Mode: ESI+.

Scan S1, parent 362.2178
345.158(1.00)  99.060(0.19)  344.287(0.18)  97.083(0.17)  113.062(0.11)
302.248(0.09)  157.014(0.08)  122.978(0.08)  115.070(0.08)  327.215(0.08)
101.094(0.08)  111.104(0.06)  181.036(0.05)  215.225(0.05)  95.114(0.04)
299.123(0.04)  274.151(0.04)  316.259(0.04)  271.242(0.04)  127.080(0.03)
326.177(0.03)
The ion is C17H32NO7+. This scan alone may not settle the call. Retention time: 10.1 min.

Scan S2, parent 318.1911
99.044(1.00)(C5H7O2+)  97.065(0.46)(C6H9O+)  157.086(0.39)(C8H13O3+)  115.075(0.37)(C6H11O2+)  113.060(0.10)(C6H9O2+)
123.081(0.09)(C8H11O+)  101.060(0.09)(C5H9O2+)  141.091(0.09)(C8H13O2+)  95.085(0.07)(C7H11+)  125.060(0.06)(C7H9O2+)
111.081(0.06)(C7H11O+)  109.065(0.05)(C7H9O+)  111.044(0.05)(C6H7O2+)  169.086(0.05)(C9H13O3+)  137.097(0.04)(C9H13O+)
139.075(0.04)  127.076(0.04)  153.092(0.03)
C15H28NO6+; most likely C15H24O6 as [M+NH4]+. No structure assigned. Retention time: 10.1 min.
Ranked candidates for C15H24O6 [M+NH4]+: 0.11 CC=COC1C(C2COC(C)(C)O2)OC2OC(C)(C)OC21 | 0.89 not listed

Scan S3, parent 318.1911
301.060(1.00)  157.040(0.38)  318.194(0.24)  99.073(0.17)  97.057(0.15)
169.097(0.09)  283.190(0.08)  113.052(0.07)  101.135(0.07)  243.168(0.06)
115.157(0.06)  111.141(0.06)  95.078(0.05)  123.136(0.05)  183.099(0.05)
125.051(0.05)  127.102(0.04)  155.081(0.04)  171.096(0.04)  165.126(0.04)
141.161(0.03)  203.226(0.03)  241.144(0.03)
Ion formula probably C15H28NO6+. This scan alone may not settle the call. Much of the strong signal is not assigned to this ion. Retention time: 10.1 min.

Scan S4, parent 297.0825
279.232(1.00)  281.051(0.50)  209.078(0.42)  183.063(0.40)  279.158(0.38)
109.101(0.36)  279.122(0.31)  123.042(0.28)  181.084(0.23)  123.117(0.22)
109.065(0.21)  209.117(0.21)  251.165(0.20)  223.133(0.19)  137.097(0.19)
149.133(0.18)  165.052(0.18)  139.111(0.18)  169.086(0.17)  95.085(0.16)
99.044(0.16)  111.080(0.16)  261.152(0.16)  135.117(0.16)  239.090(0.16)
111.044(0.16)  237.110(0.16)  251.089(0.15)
Small ions: 95.085 C7H11+. Retention time: 10.1 min.

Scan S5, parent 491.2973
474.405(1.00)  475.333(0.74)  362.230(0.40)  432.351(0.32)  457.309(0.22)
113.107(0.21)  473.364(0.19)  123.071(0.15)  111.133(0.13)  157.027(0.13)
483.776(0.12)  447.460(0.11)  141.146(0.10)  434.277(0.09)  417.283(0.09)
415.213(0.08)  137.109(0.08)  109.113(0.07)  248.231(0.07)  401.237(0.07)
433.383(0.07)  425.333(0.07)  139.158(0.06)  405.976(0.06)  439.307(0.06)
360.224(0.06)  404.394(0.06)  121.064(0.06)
Losses from the precursor: H2S to 457.309. Small ions: 113.107 C6H13N2+. Retention time: 10.1 min.

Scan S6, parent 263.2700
132.139(1.00)(C7H18NO+)  104.992(0.14)  245.154(0.06)  245.117(0.04)  137.096(0.04)
123.081(0.03)  203.107(0.03)
Ion formula probably C14H35N2O2+. Retention time: 10.2 min.

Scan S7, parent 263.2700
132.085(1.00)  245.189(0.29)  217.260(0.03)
Ion formula probably C14H35N2O2+. This scan alone may not settle the call. Much of the strong signal is not assigned to this ion. Retention time: 10.2 min.

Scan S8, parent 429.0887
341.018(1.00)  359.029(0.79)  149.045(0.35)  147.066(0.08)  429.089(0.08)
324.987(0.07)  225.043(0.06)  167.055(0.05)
Reads as siloxane background ion. Retention time: 10.4 min.

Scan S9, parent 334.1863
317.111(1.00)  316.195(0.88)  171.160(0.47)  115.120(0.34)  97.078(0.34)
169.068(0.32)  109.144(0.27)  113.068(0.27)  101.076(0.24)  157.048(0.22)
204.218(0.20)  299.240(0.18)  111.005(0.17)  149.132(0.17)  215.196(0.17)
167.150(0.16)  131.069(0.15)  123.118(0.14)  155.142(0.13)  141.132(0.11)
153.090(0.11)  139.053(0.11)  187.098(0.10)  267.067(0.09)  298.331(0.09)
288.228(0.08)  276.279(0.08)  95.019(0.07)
Small ions: 149.132 C11H17+, 123.118 C9H15+. Retention time: 10.5 min.

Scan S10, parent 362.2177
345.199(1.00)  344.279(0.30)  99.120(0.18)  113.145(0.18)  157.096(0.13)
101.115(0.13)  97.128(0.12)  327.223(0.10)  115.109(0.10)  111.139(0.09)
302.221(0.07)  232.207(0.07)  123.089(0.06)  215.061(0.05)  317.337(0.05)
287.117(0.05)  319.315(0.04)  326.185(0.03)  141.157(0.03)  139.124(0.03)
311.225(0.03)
Ion formula probably C17H32NO7+. This scan alone may not settle the call. Retention time: 10.5 min.

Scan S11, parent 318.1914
99.044(1.00)(C5H7O2+)  97.065(0.43)(C6H9O+)  157.086(0.38)(C8H13O3+)  115.075(0.35)(C6H11O2+)  101.060(0.16)(C5H9O2+)
113.060(0.11)(C6H9O2+)  123.080(0.10)(C8H11O+)  318.188(0.08)(precursor)  169.086(0.08)(C9H13O3+)  125.060(0.05)(C7H9O2+)
95.085(0.05)(C7H11+)  121.102(0.04)(C9H13+)  109.101(0.04)(C8H13+)  142.099(0.04)  141.091(0.04)(C8H13O2+)
165.090(0.04)(C10H13O2+)  145.050(0.04)(C6H9O4+)  111.045(0.04)(C6H7O2+)  107.085(0.04)(C8H11+)  137.096(0.04)
127.075(0.03)  109.065(0.03)
C15H28NO6+; most likely C15H24O6 as [M+NH4]+. No structure assigned. Retention time: 10.5 min.
Ranked candidates for C15H24O6 [M+NH4]+: 0.11 CC=COC1C(C2COC(C)(C)O2)OC2OC(C)(C)OC21 | 0.89 not listed

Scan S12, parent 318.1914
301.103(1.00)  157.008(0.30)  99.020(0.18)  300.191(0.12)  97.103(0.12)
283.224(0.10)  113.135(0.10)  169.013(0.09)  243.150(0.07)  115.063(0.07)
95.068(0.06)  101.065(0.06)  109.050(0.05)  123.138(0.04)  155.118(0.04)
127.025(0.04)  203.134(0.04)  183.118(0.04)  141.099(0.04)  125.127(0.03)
The ion is C15H28NO6+. This scan alone may not settle the call. Much of the strong signal is not assigned to this ion. Retention time: 10.5 min.

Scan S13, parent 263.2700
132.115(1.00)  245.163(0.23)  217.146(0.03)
Ion formula probably C14H35N2O2+. This scan alone may not settle the call. Retention time: 10.5 min.

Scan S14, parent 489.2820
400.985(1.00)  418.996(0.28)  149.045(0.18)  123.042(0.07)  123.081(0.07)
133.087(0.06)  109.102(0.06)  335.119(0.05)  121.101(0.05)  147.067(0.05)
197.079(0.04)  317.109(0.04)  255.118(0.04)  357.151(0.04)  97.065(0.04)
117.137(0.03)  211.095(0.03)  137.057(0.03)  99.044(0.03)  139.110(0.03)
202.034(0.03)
Ion formula probably C26H42NaO7+. This scan alone may not settle the call. Much of the strong signal is not assigned to this ion. Retention time: 10.5 min.

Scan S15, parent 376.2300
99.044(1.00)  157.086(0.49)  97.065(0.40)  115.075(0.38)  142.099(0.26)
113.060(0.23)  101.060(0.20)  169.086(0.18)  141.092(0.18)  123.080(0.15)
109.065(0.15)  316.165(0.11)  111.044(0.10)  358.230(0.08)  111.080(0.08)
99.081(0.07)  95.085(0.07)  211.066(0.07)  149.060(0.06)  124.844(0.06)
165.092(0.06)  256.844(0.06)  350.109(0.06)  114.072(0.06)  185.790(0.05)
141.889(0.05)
Candidate ion formulas, none certain: C16H35NNaO7+ 0.74; C18H34NO7+ 0.11. Top candidate: [M+Na]+ of C16H35NO7. Assuming C16H35NNaO7+: fragments: 169.086 C9H13O3+, 165.092 C10H13O2+, 157.086 C8H13O3+, 149.060 C9H9O2+, 141.092 C8H13O2+, 123.080 C8H11O+, 115.075 C6H11O2+, 113.060 C6H9O2+, 111.080 C7H11O+, 111.044 C6H7O2+, 109.065 C7H9O+, 101.060 C5H9O2+, 99.081 C6H11O+, 99.044 C5H7O2+, 97.065 C6H9O+, 95.085 C7H11+. Retention time: 10.6 min.

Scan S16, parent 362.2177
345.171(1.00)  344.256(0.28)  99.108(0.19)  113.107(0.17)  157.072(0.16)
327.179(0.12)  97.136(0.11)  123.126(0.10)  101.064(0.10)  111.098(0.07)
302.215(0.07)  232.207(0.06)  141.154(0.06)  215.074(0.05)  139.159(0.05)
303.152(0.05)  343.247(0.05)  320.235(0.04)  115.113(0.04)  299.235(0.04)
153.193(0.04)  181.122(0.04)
The ion is C17H32NO7+. This scan alone may not settle the call. Retention time: 10.7 min.

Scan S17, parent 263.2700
132.138(1.00)(C7H18NO+)  104.992(0.12)  245.154(0.07)  245.118(0.04)
Ion formula probably C14H35N2O2+. Retention time: 10.7 min.

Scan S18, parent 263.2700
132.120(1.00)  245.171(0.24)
Ion formula probably C14H35N2O2+. This scan alone may not settle the call. Much of the strong signal is not assigned to this ion. Retention time: 10.7 min.

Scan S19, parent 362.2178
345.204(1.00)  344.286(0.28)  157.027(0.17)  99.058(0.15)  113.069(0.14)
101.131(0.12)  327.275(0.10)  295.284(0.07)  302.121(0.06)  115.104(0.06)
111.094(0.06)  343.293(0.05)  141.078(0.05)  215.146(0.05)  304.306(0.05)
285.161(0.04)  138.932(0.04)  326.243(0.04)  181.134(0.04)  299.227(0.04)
Ion formula probably C17H32NO7+. This scan alone may not settle the call. Retention time: 10.8 min.

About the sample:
Instrument: LTQ Velos ETD
Method: LC-MS/MS lipidomics positive mode
Run type: blank
Data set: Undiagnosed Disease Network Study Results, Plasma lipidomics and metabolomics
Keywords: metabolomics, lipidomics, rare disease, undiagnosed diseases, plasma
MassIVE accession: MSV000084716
